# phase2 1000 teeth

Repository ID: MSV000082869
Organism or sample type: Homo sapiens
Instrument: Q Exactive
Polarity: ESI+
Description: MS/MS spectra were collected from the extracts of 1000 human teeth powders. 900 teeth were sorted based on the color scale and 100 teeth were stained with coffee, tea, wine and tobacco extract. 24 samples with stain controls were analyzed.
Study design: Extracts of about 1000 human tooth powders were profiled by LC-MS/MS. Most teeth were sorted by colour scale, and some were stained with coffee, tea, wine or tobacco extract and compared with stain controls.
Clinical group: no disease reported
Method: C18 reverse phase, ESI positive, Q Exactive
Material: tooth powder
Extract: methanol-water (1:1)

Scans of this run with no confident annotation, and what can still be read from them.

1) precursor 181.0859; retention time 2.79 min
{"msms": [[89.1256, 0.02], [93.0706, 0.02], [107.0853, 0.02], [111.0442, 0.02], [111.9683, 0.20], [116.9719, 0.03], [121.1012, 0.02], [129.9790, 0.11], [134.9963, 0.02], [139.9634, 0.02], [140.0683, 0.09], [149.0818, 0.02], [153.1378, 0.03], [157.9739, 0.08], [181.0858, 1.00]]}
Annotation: Ion formula C10H13O3+; adduct and structure open. This scan alone may not settle the call.

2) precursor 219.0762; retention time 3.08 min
{"msms": [[82.9450, 0.07], [90.9765, 0.02], [113.0597, 0.01], [119.0858, 0.03], [192.0654, 1.00, "C10H10NO3+ loss of HCN"], [219.0765, 0.72, "C11H11N2O3+ (precursor)"]]}
Annotation: C11H11N2O3+; most likely C11H10N2O3 as [M+H]+. No structure assigned.
Structure candidates for C11H10N2O3 [M+H]+, most likely first: methyl 2-cyano-3,4-dihydro-2H-1,4-benzoxazine-6-carboxylate, COC(=O)c1ccc2c(c1)NCC(C#N)O2, p=12%; something else, p=88%

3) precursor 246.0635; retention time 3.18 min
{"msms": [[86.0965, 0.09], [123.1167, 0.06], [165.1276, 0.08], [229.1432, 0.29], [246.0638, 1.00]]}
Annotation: Ion formula C13H9N3NaO+; adduct and structure open. Another ion of the same compound would help confirm this.

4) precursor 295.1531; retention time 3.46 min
{"msms": [[79.0544, 0.07, "C6H7+"], [81.0700, 0.13, "C6H9+"], [83.0856, 0.07, "C6H11+"], [90.9766, 0.37], [91.0541, 0.07, "C7H7+"], [93.0699, 0.10, "C7H9+"], [95.0856, 0.11, "C7H11+"], [97.1013, 0.08, "C7H13+"], [99.0805, 0.11, "C6H11O+"], [107.0858, 0.10, "C8H11+"], [111.0803, 0.13, "C7H11O+"], [121.0652, 0.07, "C8H9O+"], [121.1009, 0.07, "C9H13+"], [125.0959, 0.09, "C8H13O+"], [129.0910, 1.00, "C7H13O2+"], [147.1164, 0.06, "C11H15+"], [151.1119, 0.12, "C10H15O+"], [155.0700, 0.10, "C8H11O3+"], [158.9642, 0.16], [167.0703, 0.96, "C9H11O3+"], [225.1123, 0.10, "C12H17O4+ loss of C4H6O"], [277.2162, 0.31]]}
Annotation: C16H23O5+; most likely C16H22O5 as [M+H]+. No structure assigned. This scan alone may not settle the call.

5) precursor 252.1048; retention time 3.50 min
{"msms": [[80.9480, 0.06], [134.0598, 0.03], [146.0600, 0.04, "C9H8NO+"], [162.0550, 0.01], [166.0320, 0.01], [176.0700, 0.01], [192.0478, 0.07, "C10H10NOS+ loss of C3H8O"], [192.0650, 0.50], [210.0588, 0.03], [218.0646, 0.01], [219.0702, 0.01], [220.0596, 0.01], [234.0219, 0.10], [234.0946, 1.00, "C13H16NOS+ loss of H2O"], [237.0821, 0.01], [252.1051, 0.92, "C13H18NO2S+ (precursor)"]]}
Annotation: C13H18NO2S+; most likely C13H17NO2S as [M+H]+. No structure assigned. This scan alone may not settle the call.

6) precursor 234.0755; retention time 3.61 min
{"msms": [[134.0597, 0.01], [146.0599, 0.02], [192.0653, 1.00, "C10H10NO3+ loss of C2H2O"], [220.0604, 0.18, "C11H10NO4+ loss of CH2"], [234.0759, 0.95, "C12H12NO4+ (precursor)"]]}
Annotation: C12H12NO4+; most likely C12H11NO4 as [M+H]+. No structure assigned.

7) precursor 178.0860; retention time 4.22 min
{"msms": [[88.0217, 0.04], [91.0545, 0.02], [106.0651, 0.01], [119.0491, 0.07, "C8H7O+ loss of C2H5NO"], [150.0550, 1.00, "C8H8NO2+ loss of C2H4"], [178.0863, 0.63, "C10H12NO2+ (precursor)"]]}
Annotation: C10H12NO2+; most likely C10H11NO2 as [M+H]+. No structure assigned.
Structure candidates for C10H11NO2 [M+H]+, most likely first: 4-(azetidin-1-yl)benzoic acid, O=C(O)c1ccc(N2CCC2)cc1, p=5%; 1,2,3,4-tetrahydroquinoline-6-carboxylic acid, O=C(O)c1ccc2c(c1)CCCN2, p=5%; something else, p=90%

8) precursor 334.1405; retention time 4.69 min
{"msms": [[81.0700, 0.10, "C6H9+"], [83.0855, 0.09, "C6H11+"], [93.0699, 0.03, "C7H9+"], [95.0854, 0.06, "C7H11+"], [97.1013, 0.12, "C7H13+"], [109.1012, 0.07, "C8H13+"], [111.1166, 0.06, "C8H15+"], [119.0852, 0.02, "C9H11+"], [133.1009, 0.04, "C10H13+"], [147.1163, 0.02, "C11H15+"], [149.0598, 0.07, "C9H9O2+"], [149.1323, 0.02, "C11H17+"], [150.0629, 0.04], [161.1327, 0.02, "C12H17+"], [163.1486, 0.02], [165.1268, 0.04, "C11H17O+"], [175.1476, 0.02, "C13H19+"], [245.2260, 0.10], [263.2373, 0.11], [281.2465, 0.10], [299.2575, 0.08], [334.1410, 1.00, "C19H21NNaO3+ (precursor)"]]}
Annotation: Tentative composition C19H21NNaO3+. Another ion of the same compound would help confirm this.

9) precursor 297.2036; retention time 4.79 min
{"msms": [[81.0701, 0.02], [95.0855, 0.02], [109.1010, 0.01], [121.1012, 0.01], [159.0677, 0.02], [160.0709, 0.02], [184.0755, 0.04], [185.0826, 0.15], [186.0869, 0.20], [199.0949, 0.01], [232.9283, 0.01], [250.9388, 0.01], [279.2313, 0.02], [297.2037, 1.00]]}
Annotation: By mass alone: 95.0855 C7H11+, 81.0701 C6H9+. No confident formula. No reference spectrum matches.

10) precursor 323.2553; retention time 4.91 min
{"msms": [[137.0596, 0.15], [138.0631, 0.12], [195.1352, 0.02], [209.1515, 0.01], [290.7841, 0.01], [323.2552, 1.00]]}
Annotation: Tentative composition C18H36NaO3+.

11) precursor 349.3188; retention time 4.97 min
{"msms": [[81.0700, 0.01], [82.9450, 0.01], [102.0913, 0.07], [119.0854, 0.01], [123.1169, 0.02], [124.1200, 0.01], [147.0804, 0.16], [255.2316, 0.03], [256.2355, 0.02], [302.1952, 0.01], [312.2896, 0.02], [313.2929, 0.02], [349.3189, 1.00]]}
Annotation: Ion formula C20H42N2NaO+; adduct and structure open. Another ion of the same compound would help confirm this.

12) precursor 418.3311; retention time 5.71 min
{"msms": [[81.0698, 0.02], [107.0862, 0.02], [109.1015, 0.02], [112.0725, 0.02], [118.0367, 0.02], [121.0648, 0.65, "C8H9O+"], [127.8382, 0.02], [138.0914, 0.31, "C8H12NO+"], [166.7992, 0.02], [302.9670, 0.02], [332.6669, 0.02], [344.2135, 0.03], [344.2560, 1.00], [346.2641, 0.03], [382.2289, 0.03], [400.3224, 0.12, "C26H42NO2+ loss of H2O"], [418.3325, 0.17, "C26H44NO3+ (precursor)"]]}
Annotation: C26H44NO3+; most likely C26H43NO3 as [M+H]+. No structure assigned.

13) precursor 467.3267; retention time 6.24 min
{"msms": [[81.0691, 0.02], [95.0846, 0.02], [130.0650, 0.07, "C9H8N+"], [132.0805, 0.03], [144.0801, 0.03], [146.0600, 0.11, "C9H8NO+"], [159.0916, 0.30, "C10H11N2+"], [170.0599, 0.02], [188.0705, 1.00, "C11H10NO2+"], [205.0970, 0.41, "C11H13N2O2+"], [399.2731, 0.03], [404.3001, 0.02], [421.3223, 0.08, "C28H41N2O+ loss of CH2O2"], [449.3245, 0.02]]}
Annotation: A weak lead: FA 18:2 amide of tryptophan, C29H42N2O3, [M+H]+.

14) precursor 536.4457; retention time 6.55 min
{"msms": [[121.0648, 0.54, "C8H9O+"], [133.0649, 0.03], [150.0915, 1.00, "C9H12NO+"], [536.4477, 0.25, "C36H58NO2+ (precursor)"]]}
Annotation: Tentative composition C36H58NO2+.

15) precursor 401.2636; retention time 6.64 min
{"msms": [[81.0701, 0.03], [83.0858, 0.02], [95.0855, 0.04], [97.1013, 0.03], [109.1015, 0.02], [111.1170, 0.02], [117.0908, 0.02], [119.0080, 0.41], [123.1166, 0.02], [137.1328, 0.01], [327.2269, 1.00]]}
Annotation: Tentative formulas, best first: C20H37N2O6+ 0.81. If right, neutral C20H36N2O6, [M+H]+. Assuming C20H37N2O6+: assigned ions: 327.2269 C17H31N2O4+, 119.0080 C2H3N2O4+. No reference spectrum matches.

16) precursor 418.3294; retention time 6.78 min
{"msms": [[77.8981, 0.02], [120.0807, 0.49, "C8H10N+"], [121.0646, 0.07, "C8H9O+"], [122.0678, 0.05], [166.0864, 0.43, "C9H12NO2+"], [385.3163, 0.04], [418.3298, 1.00, "C26H44NO3+ (precursor)"]]}
Annotation: C26H44NO3+; most likely C26H43NO3 as [M+H]+. No structure assigned.

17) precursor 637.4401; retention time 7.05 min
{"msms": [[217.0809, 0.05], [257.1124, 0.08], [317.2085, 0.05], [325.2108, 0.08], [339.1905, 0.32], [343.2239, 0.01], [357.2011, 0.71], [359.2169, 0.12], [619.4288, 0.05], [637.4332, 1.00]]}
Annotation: Tentative formulas, best first: C35H61N2O8+ 0.61; C33H62N2NaO8+ 0.39. If right, neutral C35H60N2O8, [M+H]+. Assuming C35H61N2O8+: peaks explained: 619.4288 C35H59N2O7+, 359.2169 C17H31N2O6+, 357.2011 C17H29N2O6+, 339.1905 C17H27N2O5+, 325.2108 C17H29N2O4+, 257.1124 C11H17N2O5+, 217.0809 C8H13N2O5+. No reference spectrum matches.

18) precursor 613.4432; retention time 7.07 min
{"msms": [[81.0700, 0.03, "C6H9+"], [83.0854, 0.01, "C6H11+"], [93.0700, 0.01, "C7H9+"], [95.0855, 0.02, "C7H11+"], [97.1008, 0.01, "C7H13+"], [105.0696, 0.01, "C8H9+"], [109.1008, 0.01, "C8H13+"], [125.0954, 0.01, "C8H13O+"], [147.1174, 0.01, "C11H15+"], [161.1325, 0.01, "C12H17+"], [191.8581, 0.01], [195.1001, 0.01, "C9H16NaO3+"], [275.1606, 0.01, "C15H24NaO3+"], [279.2335, 0.01], [317.2090, 0.04, "C18H30NaO3+"], [333.2021, 0.14, "C18H30NaO4+"], [335.2191, 0.10, "C18H32NaO4+"], [361.2328, 0.04], [560.4739, 0.03], [595.4310, 0.10, "C36H60NaO5+ loss of H2O"], [613.4439, 1.00, "C36H62NaO6+ (precursor)"]]}
Annotation: Tentative composition C36H62NaO6+.

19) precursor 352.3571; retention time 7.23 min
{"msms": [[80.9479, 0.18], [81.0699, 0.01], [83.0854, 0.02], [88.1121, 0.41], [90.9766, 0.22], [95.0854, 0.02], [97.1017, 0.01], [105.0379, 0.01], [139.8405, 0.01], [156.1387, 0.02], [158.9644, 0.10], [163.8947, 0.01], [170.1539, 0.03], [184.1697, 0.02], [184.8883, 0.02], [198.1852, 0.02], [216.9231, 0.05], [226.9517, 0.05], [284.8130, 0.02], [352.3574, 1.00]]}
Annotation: Tentative composition C23H46NO+.

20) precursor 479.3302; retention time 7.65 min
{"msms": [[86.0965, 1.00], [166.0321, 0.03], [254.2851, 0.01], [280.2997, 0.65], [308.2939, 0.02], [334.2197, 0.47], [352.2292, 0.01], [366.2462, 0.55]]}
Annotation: Tentative formulas, best first: C27H47N2O3S+ 0.70. If right, neutral C27H46N2O3S, [M+H]+. Assuming C27H47N2O3S+: main product ions: 366.2462 C21H36NO2S+, 334.2197 C20H32NOS+, 280.2997 C19H38N+, 86.0965 C5H12N+. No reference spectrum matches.

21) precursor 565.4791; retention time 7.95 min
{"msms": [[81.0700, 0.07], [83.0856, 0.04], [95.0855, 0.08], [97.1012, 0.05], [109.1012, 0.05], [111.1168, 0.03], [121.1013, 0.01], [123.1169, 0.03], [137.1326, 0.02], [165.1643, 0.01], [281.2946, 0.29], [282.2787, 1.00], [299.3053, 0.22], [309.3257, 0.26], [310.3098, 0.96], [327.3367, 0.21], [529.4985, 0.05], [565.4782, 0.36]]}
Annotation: By mass alone: 97.1012 C7H13+, 95.0855 C7H11+, 81.0700 C6H9+. Tentative formulas, best first: C30H65N2O7+ 0.16. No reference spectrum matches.

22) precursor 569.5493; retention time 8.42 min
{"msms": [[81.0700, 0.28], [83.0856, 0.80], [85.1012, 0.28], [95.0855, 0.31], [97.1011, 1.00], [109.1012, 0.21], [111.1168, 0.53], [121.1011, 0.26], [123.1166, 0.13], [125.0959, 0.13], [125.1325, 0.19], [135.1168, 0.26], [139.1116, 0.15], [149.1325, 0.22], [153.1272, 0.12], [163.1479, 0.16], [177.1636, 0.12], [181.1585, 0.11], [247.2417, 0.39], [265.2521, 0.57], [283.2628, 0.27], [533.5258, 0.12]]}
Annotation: Tentative formulas, best first: C36H73O4+ 0.89. If right, neutral C36H72O4, [M+H]+. Assuming C36H73O4+: fragments: 283.2628 C18H35O2+, 265.2521 C18H33O+, 247.2417 C18H31+, 181.1585 C12H21O+, 177.1636 C13H21+, 163.1479 C12H19+, 153.1272 C10H17O+, 149.1325 C11H17+, 139.1116 C9H15O+, 135.1168 C10H15+, 125.1325 C9H17+, 125.0959 C8H13O+, 123.1166 C9H15+, 121.1011 C9H13+, 111.1168 C8H15+, 109.1012 C8H13+, 97.1011 C7H13+, 95.0855 C7H11+, 85.1012 C6H13+, 83.0856 C6H11+, 81.0700 C6H9+. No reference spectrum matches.

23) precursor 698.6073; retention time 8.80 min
{"msms": [[81.0700, 0.14, "C6H9+"], [83.0855, 0.07, "C6H11+"], [95.0854, 0.15, "C7H11+"], [97.1012, 0.06, "C7H13+"], [107.0855, 0.05, "C8H11+"], [109.1012, 0.14, "C8H13+"], [119.0853, 0.05, "C9H11+"], [121.1010, 0.08, "C9H13+"], [123.1168, 0.07, "C9H15+"], [133.1009, 0.06, "C10H13+"], [135.1167, 0.20, "C10H15+"], [147.1167, 0.27, "C11H15+"], [149.1325, 0.11, "C11H17+"], [161.1324, 0.24, "C12H17+"], [175.1479, 0.11, "C13H19+"], [189.1640, 0.06, "C14H21+"], [203.1794, 0.06, "C15H23+"], [215.1793, 0.06, "C16H23+"], [243.2106, 0.08, "C18H27+"], [257.2261, 0.06, "C19H29+"], [259.2418, 0.07, "C19H31+"], [369.3514, 1.00, "C27H45+"]]}
Annotation: C45H80NO4+; most likely C45H76O4 as [M+NH4]+. No structure assigned.
